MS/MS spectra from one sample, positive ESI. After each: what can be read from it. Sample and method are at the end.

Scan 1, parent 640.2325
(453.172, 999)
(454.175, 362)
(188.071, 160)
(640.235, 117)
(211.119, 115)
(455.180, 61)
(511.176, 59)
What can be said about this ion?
No confident formula. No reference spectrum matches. Observed at 15.7 min.

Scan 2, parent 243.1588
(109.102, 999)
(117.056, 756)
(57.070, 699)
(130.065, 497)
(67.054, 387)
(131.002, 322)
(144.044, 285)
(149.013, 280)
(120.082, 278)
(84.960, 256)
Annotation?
Fragments with one fitting formula: 130.065 C9H8N+, 120.082 C8H10N+, 109.102 C8H13+, 67.054 C5H7+, 57.070 C4H9+. Often a marker: 130.065 (indole methylene), 120.082 (phenylalanine immonium); isomers are possible. No confident formula. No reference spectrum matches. Observed at 15.8 min.

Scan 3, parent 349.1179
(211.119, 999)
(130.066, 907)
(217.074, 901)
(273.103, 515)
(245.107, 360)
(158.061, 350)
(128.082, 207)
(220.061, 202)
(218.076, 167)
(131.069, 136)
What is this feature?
Tentative composition C20H17N2O4+. Observed at 15.8 min.
Peaks: 130.066 C9H8N+ | 158.061 C10H8NO+ | 217.074 C12H11NO3+• | 220.061 C11H10NO4+ | 245.107 C17H13N2+ | 273.103 C18H13N2O+ (C2H4O3 lost)

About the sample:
Species: Pseudomonas putida
MS platform: maXis
Preparation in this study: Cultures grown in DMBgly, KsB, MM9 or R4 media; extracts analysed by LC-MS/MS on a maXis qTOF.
Strain: BW11M1
Medium: DMBgly
Data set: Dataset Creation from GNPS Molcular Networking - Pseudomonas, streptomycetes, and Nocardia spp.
Tags: paired omics, Pseudomonas, Nocardia, Streptomycetes
Accession: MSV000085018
